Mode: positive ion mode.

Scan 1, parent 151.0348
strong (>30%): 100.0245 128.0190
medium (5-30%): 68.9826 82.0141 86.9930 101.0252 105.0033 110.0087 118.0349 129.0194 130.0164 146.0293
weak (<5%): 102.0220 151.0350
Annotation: Reads as magnesium adduct ion (MgC5H7N2O2+). Retention time: 4.0 min.

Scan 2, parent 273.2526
strong (>30%): 90.9768 95.0856 [C7H11+] 175.1476 193.1580 228.1950 [C13H26NO2+ loss of C2H7N]
medium (5-30%): 69.0704 [C5H9+] 80.9481 81.0702 [C6H9+] 83.0859 [C6H11+] 97.1012 [C7H13+] 109.1011 [C8H13+] 133.1007 [C10H13+] 211.1684 229.1983
Annotation: Tentative composition C15H33N2O2+. The call may need more than this one scan. Retention time: 4.1 min.

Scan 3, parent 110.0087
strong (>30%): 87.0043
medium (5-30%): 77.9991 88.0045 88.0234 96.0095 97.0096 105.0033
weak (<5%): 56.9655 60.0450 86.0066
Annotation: Reads as magnesium adduct ion (MgC3H4NO2+). Retention time: 4.1 min.

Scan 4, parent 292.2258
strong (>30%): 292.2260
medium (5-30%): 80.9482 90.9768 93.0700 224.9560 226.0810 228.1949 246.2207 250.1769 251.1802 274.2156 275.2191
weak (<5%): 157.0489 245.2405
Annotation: Tentative composition C18H30NO2+. Retention time: 4.1 min.

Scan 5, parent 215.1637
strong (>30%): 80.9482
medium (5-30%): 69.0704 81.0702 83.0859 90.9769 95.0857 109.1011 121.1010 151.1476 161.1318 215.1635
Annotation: Likely formula C12H22O3 ([M+H]+, ion C12H23O3+). Much of the strong signal is not assigned to this ion. Retention time: 4.1 min.

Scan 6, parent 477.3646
strong (>30%): 250.1768 [C13H25NNaO2+]
medium (5-30%): 80.9481 90.9769 128.9534 216.9221 226.9508 234.1236 251.1804 324.8885 454.3435
weak (<5%): 59.0497 [C3H7O+] 157.0579 [C4H10N2NaO3+] 164.9201 263.1727 [C13H24N2NaO2+]
Annotation: [2M+Na]+ of C13H25NO2; a weak lead is 13-aminotridec-8-enoic acid, NCCCCC=CCCCCCCC(=O)O or something close to it. Another ion of the same compound would help confirm this. Retention time: 4.1 min.

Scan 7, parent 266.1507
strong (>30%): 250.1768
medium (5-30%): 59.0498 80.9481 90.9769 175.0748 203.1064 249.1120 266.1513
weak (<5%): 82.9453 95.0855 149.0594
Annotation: The ion is C13H25KNO2+. Another ion of the same compound would help confirm this. Much of the strong signal is not assigned to this ion. Retention time: 4.1 min.

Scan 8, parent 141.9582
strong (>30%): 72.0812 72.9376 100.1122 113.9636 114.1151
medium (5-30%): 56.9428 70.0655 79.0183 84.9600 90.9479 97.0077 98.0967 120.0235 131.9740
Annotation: Reads as inorganic or metal-containing ion. Retention time: 4.1 min.

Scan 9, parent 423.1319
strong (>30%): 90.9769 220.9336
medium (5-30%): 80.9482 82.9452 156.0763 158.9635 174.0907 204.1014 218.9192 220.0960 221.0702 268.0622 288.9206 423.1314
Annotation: Small ions: 174.0907 C11H12NO+, 156.0763 C6H10N3O2+. Retention time: 4.1 min.

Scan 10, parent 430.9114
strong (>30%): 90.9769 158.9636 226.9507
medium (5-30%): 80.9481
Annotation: Reads as inorganic or metal-containing ion. Retention time: 4.2 min.

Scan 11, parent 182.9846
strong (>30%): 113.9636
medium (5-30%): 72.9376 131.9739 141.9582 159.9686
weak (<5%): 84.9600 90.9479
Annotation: Reads as inorganic or metal-containing ion. Retention time: 4.2 min.

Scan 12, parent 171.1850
strong (>30%): 100.1122 [C6H14N+ loss of C4H9N]
medium (5-30%): 89.0712 101.1156 128.1432 [C8H18N+ loss of C2H5N] 142.1460 171.1851 [C10H23N2+ (precursor)]
weak (<5%): 72.0448 72.0812 [C4H10N+ loss of C6H13N]
Annotation: Likely formula C10H22N2 ([M+H]+, ion C10H23N2+). Retention time: 4.2 min.
Possible structures for C10H22N2 [M+H]+ (probability): N,N,N',N'-tetraethylethene-1,2-diamine, CCN(C=CN(CC)CC)CC 0.17 | other 0.83

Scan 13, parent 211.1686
strong (>30%): 55.0549 [C4H7+] 67.0547 [C5H7+] 69.0704 [C5H9+] 80.9482 81.0703 [C6H9+] 83.0858 [C6H11+] 95.0857 [C7H11+] 109.1012 [C8H13+] 133.1010 [C10H13+ loss of C3H10O2] 175.1474 [C13H19+ loss of 2 H2O]
medium (5-30%): 82.9452 119.0853 167.1538 193.1580 [C13H21O+ loss of H2O]
Annotation: Likely the lipid FA 13:1;O (C13H24O3, [M+H-H2O]+). Retention time: 4.2 min.

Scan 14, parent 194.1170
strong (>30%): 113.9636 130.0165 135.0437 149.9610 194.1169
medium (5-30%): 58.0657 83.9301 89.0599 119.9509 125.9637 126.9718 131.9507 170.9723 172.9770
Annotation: The ion is C11H16NO2+. This scan alone may not settle the call. Much of the strong signal is not assigned to this ion. Retention time: 4.2 min.

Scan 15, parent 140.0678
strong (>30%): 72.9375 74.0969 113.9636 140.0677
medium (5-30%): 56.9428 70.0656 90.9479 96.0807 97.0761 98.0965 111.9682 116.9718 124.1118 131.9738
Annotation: Not annotated. Retention time: 4.2 min.

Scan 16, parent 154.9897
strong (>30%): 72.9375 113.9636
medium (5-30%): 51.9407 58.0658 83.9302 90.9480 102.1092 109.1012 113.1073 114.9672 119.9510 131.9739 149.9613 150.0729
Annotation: Reads as inorganic or metal-containing ion. Retention time: 4.2 min.

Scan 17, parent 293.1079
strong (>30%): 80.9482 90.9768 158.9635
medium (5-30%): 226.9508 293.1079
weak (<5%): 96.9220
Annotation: Reads as inorganic or metal-containing ion. Retention time: 4.2 min.

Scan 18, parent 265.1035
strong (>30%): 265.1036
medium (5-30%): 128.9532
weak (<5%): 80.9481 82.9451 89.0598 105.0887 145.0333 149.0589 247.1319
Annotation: Reads as inorganic or metal-containing ion. Retention time: 4.3 min.

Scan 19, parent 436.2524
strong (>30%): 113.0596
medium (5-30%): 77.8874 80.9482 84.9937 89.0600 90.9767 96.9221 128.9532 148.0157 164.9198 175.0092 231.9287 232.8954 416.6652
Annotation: [M+NH4]+ of C20H34O9; best candidate, uncertain: C=C(C)C(=O)OCCOCCOCCOCCOCCOCCOC(=O)C(=C)C. Much of the strong signal is not assigned to this ion. Retention time: 4.3 min.

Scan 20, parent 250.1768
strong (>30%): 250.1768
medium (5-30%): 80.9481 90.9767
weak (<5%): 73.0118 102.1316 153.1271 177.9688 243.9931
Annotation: The ion is C13H25NNaO2+. Another ion of the same compound would help confirm this. Retention time: 4.3 min.

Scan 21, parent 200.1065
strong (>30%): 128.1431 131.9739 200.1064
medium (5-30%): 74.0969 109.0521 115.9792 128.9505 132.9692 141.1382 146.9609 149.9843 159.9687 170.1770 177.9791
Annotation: Tentative composition C13H14NO+. Another ion of the same compound would help confirm this. Much of the strong signal is not assigned to this ion. Retention time: 4.3 min.

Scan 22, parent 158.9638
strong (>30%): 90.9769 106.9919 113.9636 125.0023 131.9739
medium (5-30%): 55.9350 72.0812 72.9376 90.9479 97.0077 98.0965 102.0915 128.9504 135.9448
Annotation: Reads as inorganic or metal-containing ion. Retention time: 4.3 min.

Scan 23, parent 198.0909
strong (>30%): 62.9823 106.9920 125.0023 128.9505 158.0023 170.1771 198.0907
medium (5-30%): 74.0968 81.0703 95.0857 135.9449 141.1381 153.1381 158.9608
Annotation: Small ions: 95.0857 C7H11+. Retention time: 4.3 min.

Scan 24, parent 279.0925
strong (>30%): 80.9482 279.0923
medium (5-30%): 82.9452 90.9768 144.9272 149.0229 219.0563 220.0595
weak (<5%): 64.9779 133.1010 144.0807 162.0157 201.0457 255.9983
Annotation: The ion is C18H16OP+. This scan alone may not settle the call. Retention time: 4.4 min.

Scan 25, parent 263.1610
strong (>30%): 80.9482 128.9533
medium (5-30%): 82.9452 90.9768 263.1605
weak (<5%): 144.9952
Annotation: Reads as inorganic or metal-containing ion. Retention time: 4.4 min.

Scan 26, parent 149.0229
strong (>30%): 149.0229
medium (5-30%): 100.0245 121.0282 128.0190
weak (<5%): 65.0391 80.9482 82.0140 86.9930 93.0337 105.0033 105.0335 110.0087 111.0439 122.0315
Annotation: The ion is C8H5O3+. Possibly formed in the source. Retention time: 4.4 min.

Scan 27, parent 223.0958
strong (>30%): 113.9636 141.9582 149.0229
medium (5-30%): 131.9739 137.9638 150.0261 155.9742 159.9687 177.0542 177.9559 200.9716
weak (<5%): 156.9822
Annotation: [M+H]+ of C12H14O4: Diethyl phthalate, CCOC(=O)c1ccccc1C(=O)OCC. Much of the strong signal is not assigned to this ion. Retention time: 4.4 min.

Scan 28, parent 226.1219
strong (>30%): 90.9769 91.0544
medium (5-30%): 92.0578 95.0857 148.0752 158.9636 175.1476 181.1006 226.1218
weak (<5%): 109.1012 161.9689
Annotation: Tentative composition C15H16NO+. Much of the strong signal is not assigned to this ion. Retention time: 4.4 min.

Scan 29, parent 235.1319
strong (>30%): 107.0491 [C7H7O+] 135.0801 [C9H11O+] 172.9771
medium (5-30%): 71.0497 [C4H7O+] 80.9482 85.0650 [C5H9O+] 90.9767 98.9190 113.0597 [C6H9O2+] 133.0646 [C9H9O+] 136.0835 161.0953 [C11H13O+ loss of C3H6O2] 165.0905 [C10H13O2+ loss of C4H6O] 175.1113 [C12H15O+ loss of C2H4O2]
Annotation: Likely formula C14H18O3 ([M+H]+, ion C14H19O3+). Retention time: 4.4 min.

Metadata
Source: Homo sapiens
Instrument: Q Exactive
Study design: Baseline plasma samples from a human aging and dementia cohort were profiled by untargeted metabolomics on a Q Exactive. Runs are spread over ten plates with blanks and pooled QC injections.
Material: blood plasma
Title: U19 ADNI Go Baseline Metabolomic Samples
